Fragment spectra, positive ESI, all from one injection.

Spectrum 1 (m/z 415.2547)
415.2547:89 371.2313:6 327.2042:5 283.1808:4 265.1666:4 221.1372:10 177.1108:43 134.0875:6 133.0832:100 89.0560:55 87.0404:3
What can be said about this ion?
The ion is C18H39O10+. This scan alone may not settle the call. Some main peaks are unassigned, so the spectrum may be mixed. RT = 2.5 min

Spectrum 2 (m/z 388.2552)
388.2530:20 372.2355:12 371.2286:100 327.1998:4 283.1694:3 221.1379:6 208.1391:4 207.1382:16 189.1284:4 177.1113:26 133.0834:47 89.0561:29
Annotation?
Best ion formula, uncertain: C16H38NO9+. This ion alone may not settle the call. Estimated probability 0.89. RT = 2.4 min.
Fragment ions: 388.2530: precursor | 371.2286: C16H35O9+ (NH3 lost) | 327.1998: C14H31O8+ (C2H7NO lost) | 207.1382: C13H19O2+ | 177.1113: C8H17O4+

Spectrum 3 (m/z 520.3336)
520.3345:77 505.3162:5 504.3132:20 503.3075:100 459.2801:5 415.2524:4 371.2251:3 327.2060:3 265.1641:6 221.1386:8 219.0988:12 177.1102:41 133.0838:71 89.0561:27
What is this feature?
Likely undecaethylene glycol, OCCOCCOCCOCCOCCOCCOCCOCCOCCOCCOCCO (C22H46O12, [M+NH4]+). Estimated probability 0.86. RT = 2.6 min.
Chance of each structure for C22H46O12 [M+NH4]+: undecaethylene glycol, OCCOCCOCCOCCOCCOCCOCCOCCOCCOCCOCCO, p=0.86 | something else, p=0.14
Fragment ions: 520.3345: precursor | 503.3075: C22H47O12+ (NH3 lost) | 459.2801: C20H43O11+ (C2H7NO lost) | 415.2524: C18H39O10+ | 265.1641: C12H25O6+ | 221.1386: C10H21O5+ | 219.0988: C13H15O3+ | 177.1102: C8H17O4+

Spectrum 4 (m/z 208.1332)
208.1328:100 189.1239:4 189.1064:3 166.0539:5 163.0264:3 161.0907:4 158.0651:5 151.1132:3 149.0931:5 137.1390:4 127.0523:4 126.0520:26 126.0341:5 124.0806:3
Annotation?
Best ion formula, uncertain: C12H18NO2+. RT = 2.5 min

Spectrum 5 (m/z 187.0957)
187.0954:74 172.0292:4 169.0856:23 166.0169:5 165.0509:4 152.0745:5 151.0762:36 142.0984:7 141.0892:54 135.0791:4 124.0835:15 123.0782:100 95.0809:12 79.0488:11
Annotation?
C9H15O4+; most likely C9H14O4 as [M+H]+. No structure assigned. RT = 2.4 min

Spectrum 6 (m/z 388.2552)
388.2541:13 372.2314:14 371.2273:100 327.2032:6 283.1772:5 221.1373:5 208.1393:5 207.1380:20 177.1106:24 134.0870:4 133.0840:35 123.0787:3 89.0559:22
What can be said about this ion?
Likely Octaethylene glycol, OCCOCCOCCOCCOCCOCCOCCOCCO (C16H34O9, [M+NH4]+). Estimated probability 0.86. RT = 2.4 min.
Chance of each structure for C16H34O9 [M+NH4]+: Octaethylene glycol, OCCOCCOCCOCCOCCOCCOCCOCCO, p=0.86 | something else, p=0.14
Fragment ions: 388.2541: precursor | 371.2273: C16H35O9+ (NH3 lost) | 327.2032: C14H31O8+ (C2H7NO lost) | 207.1380: C13H19O2+ | 177.1106: C8H17O4+ | 133.0840: C6H13O3+

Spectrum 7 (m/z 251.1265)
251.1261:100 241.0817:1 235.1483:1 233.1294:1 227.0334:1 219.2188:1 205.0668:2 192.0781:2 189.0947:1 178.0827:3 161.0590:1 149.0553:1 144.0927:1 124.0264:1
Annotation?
Best ion formula, uncertain: C12H20NaO4+. This ion alone may not settle the call. RT = 2.3 min

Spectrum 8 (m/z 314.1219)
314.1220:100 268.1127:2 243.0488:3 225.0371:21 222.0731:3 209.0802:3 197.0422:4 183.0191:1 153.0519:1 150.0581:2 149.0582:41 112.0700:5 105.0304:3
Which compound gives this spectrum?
Candidate ion formulas, none certain: C12H21NNaO7+ (score 0.12, explains 78%). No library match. RT = 2.3 min

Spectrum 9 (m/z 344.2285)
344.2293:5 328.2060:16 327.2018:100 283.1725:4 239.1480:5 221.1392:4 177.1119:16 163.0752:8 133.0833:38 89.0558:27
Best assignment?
Tentatively heptaethylene glycol, OCCOCCOCCOCCOCCOCCOCCO or a related isomer (C14H30O8, [M+NH4]+). This ion alone may not settle the call. Estimated probability 0.54. RT = 2.3 min.
Fragment ions: 344.2293: precursor | 327.2018: C14H31O8+ (NH3 lost) | 239.1480: C10H23O6+ | 177.1119: C8H17O4+ | 163.0752: C10H11O2+

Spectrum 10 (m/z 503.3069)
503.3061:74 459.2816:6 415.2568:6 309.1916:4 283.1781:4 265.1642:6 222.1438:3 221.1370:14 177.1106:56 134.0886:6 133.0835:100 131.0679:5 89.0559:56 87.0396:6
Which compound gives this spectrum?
undecaethylene glycol, OCCOCCOCCOCCOCCOCCOCCOCCOCCOCCOCCO; C22H46O12, [M+H]+. No standard was run. Some main peaks are unassigned, so the spectrum may be mixed. RT = 2.6 min

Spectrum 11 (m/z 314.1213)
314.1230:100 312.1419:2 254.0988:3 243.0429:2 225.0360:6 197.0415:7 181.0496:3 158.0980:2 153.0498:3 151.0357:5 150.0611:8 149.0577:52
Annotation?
C12H21NNaO7+; most likely C12H21NO7 as [M+Na]+. No structure assigned. Likely class: Carboxylic acids and derivatives. This ion alone may not settle the call. Estimated probability 0.83. RT = 2.4 min.
Fragment ions: 314.1230: precursor | 254.0988: C10H17NNaO5+ (C2H4O2 lost) | 225.0360: C8H10NaO6+ (C4H11NO lost) | 197.0415: C7H10NaO5+ | 181.0496: C9H9O4+ | 151.0357: C6H8NaO3+

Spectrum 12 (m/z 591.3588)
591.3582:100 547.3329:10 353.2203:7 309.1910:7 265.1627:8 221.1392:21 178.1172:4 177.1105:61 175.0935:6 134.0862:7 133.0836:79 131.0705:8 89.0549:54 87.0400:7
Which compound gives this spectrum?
The ion is C26H55O14+. This scan alone may not settle the call. RT = 2.6 min

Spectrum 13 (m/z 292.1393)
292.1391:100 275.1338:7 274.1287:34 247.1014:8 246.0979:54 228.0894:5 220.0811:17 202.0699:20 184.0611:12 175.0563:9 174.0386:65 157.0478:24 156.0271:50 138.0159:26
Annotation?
C12H22NO7+; most likely C12H21NO7 as [M+H]+. No structure assigned. Estimated probability 0.89. RT = 2.4 min.
Fragment ions: 292.1391: precursor | 274.1287: C12H20NO6+ (H2O lost) | 246.0979: C10H16NO6+ (C2H6O lost) | 220.0811: C8H14NO6+ (C4H8O lost) | 202.0699: C8H12NO5+ (C4H10O2 lost) | 174.0386: C6H8NO5+ | 157.0478: C7H9O4+ | 156.0271: C6H6NO4+

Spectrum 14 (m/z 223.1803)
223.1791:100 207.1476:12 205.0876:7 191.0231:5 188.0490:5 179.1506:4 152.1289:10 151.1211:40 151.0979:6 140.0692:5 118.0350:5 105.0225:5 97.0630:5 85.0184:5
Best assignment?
Candidate ion formulas, none certain: C13H23N2O+ (score 0.28, explains 36%). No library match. RT = 2.4 min

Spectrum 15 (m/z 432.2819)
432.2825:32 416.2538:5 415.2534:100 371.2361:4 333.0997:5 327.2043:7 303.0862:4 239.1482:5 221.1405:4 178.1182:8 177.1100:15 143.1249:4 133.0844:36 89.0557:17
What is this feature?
Likely Nonaethylene glycol, OCCOCCOCCOCCOCCOCCOCCOCCOCCO (C18H38O10, [M+NH4]+). Estimated probability 0.82. RT = 2.5 min.
Chance of each structure for C18H38O10 [M+NH4]+: Nonaethylene glycol, OCCOCCOCCOCCOCCOCCOCCOCCOCCO, p=0.82 | something else, p=0.18
Fragment ions: 432.2825: precursor | 415.2534: C18H39O10+ (NH3 lost) | 239.1482: C10H23O6+ | 177.1100: C8H17O4+ | 133.0844: C6H13O3+

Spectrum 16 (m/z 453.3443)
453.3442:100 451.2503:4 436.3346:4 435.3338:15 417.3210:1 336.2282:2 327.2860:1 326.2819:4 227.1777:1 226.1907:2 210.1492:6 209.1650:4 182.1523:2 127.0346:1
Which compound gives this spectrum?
Tentatively O=C1CCCCC(=O)NCCCCCCNC(=O)CCCCC(=O)NCCCCCCN1 (C24H44N4O4, [M+H]+). Estimated probability 0.62. RT = 2.6 min.
Chance of each structure for C24H44N4O4 [M+H]+: O=C1CCCCC(=O)NCCCCCCNC(=O)CCCCC(=O)NCCCCCCN1, p=0.62 | O=C1CCCCCNC(=O)CCCCCNC(=O)CCCCCNC(=O)CCCCCN1, p=0.08 | something else, p=0.30
Fragment ions: 453.3442: precursor | 435.3338: C24H43N4O3+ (H2O lost) | 417.3210: C24H41N4O2+ (2 H2O lost) | 336.2282: C18H30N3O3+ | 227.1777: C17H23+ | 226.1907: C12H24N3O+ | 210.1492: C12H20NO2+ | 209.1650: C12H21N2O+

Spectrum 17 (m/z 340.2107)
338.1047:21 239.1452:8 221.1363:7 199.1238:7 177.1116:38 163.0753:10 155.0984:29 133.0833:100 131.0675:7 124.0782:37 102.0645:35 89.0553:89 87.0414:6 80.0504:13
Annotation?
Small ions: 102.0645 C3H8N3O+, 80.0504 C5H6N+. No formula scored well. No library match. RT = 2.7 min

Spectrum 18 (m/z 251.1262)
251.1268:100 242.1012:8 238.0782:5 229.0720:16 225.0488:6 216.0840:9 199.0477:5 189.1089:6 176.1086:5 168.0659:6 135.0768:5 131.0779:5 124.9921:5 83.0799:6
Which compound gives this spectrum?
Best ion formula, uncertain: C14H19O4+. Possibly formed in the source. RT = 2.3 min

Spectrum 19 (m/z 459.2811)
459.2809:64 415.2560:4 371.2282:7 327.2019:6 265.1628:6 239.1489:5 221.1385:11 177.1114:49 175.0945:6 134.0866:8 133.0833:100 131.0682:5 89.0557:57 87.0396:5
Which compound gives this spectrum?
The ion is C20H43O11+. This scan alone may not settle the call. Some main peaks are unassigned, so the spectrum may be mixed. RT = 2.5 min

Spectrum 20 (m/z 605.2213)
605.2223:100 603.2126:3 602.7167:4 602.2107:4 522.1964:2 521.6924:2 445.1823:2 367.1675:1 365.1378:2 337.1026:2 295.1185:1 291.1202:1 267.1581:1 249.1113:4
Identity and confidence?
Best ion formula, uncertain: C28H38NaO13+. Estimated probability 0.66. RT = 2.5 min.
Fragment ions: 605.2223: precursor | 367.1675: C26H23O2+ | 337.1026: C18H18NaO5+ | 295.1185: C15H19O6+

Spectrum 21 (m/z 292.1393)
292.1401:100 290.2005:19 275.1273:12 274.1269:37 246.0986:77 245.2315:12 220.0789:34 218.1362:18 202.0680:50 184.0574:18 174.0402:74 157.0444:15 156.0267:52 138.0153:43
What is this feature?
C12H22NO7+; most likely C12H21NO7 as [M+H]+. No structure assigned. Likely class: Carboxylic acids and derivatives. Estimated probability 0.84. RT = 2.4 min.
Fragment ions: 292.1401: precursor | 274.1269: C12H20NO6+ (H2O lost) | 246.0986: C10H16NO6+ (C2H6O lost) | 220.0789: C8H14NO6+ (C4H8O lost) | 218.1362: C10H20NO4+ (C2H2O3 lost) | 174.0402: C6H8NO5+

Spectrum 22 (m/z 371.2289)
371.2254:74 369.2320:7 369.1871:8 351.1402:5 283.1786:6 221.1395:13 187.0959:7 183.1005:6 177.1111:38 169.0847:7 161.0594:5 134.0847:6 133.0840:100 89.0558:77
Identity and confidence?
Likely Octaethylene glycol, OCCOCCOCCOCCOCCOCCOCCOCCO (C16H34O9, [M+H]+). Estimated probability 0.81. RT = 2.4 min.
Chance of each structure for C16H34O9 [M+H]+: Octaethylene glycol, OCCOCCOCCOCCOCCOCCOCCOCCO, p=0.81 | something else, p=0.19
Fragment ions: 371.2254: precursor | 221.1395: C10H21O5+ | 187.0959: C9H15O4+ | 183.1005: C10H15O3+ | 177.1111: C8H17O4+ | 169.0847: C9H13O3+ | 161.0594: C10H9O2+ | 133.0840: C6H13O3+

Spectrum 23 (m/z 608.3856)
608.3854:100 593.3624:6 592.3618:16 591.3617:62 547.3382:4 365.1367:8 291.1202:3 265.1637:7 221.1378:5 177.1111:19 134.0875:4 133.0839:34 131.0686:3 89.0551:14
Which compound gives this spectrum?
Likely HO-PEG13-OH, OCCOCCOCCOCCOCCOCCOCCOCCOCCOCCOCCOCCOCCO (C26H54O14, [M+NH4]+). Estimated probability 0.83. RT = 2.6 min.
Chance of each structure for C26H54O14 [M+NH4]+: HO-PEG13-OH, OCCOCCOCCOCCOCCOCCOCCOCCOCCOCCOCCOCCOCCO, p=0.83 | something else, p=0.17
Fragment ions: 608.3854: precursor | 591.3617: C26H55O14+ (NH3 lost) | 291.1202: C16H19O5+ | 265.1637: C12H25O6+ | 221.1378: C10H21O5+ | 177.1111: C8H17O4+ | 133.0839: C6H13O3+ | 131.0686: C6H11O3+

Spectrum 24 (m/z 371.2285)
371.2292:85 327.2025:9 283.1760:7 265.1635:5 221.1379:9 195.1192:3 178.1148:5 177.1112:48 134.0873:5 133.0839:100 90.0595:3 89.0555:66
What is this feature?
The ion is C16H35O9+. This scan alone may not settle the call. Some main peaks are unassigned, so the spectrum may be mixed. RT = 2.4 min

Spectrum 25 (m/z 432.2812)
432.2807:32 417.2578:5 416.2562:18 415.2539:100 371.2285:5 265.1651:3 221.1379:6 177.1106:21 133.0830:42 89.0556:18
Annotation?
Tentatively Nonaethylene glycol, OCCOCCOCCOCCOCCOCCOCCOCCOCCO (C18H38O10, [M+NH4]+). This ion alone may not settle the call. Estimated probability 0.57. RT = 2.5 min.
Fragment ions: 432.2807: precursor | 415.2539: C18H39O10+ (NH3 lost) | 371.2285: C16H35O9+ (C2H7NO lost) | 221.1379: C10H21O5+ | 177.1106: C8H17O4+

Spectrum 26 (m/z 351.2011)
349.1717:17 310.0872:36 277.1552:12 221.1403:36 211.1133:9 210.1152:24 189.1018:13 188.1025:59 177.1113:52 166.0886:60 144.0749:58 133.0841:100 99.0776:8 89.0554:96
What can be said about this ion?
Small ions: 144.0749 C5H10N3O2+. No formula scored well. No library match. RT = 2.7 min

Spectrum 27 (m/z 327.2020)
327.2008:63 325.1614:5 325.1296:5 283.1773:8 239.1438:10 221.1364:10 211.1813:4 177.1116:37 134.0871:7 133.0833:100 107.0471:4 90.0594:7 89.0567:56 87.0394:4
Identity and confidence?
The ion is C14H31O8+. This scan alone may not settle the call. Some main peaks are unassigned, so the spectrum may be mixed. RT = 2.3 min

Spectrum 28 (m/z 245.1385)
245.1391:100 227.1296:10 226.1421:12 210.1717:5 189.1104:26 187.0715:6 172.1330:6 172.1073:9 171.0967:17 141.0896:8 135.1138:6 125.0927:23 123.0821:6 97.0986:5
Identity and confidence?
No formula scored well. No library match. RT = 2.7 min

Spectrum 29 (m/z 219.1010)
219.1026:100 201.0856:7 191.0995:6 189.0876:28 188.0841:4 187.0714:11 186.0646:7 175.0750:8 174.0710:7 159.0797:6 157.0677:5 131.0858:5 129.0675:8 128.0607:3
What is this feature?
The ion is C13H15O3+. RT = 2.5 min

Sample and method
Organism or sample type: Homo sapiens
MS platform: maXis
Study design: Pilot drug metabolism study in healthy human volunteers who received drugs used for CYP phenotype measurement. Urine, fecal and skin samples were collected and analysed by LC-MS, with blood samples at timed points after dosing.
Clinical group: healthy
Material: skin
Dataset: DrugMetabolism
Repository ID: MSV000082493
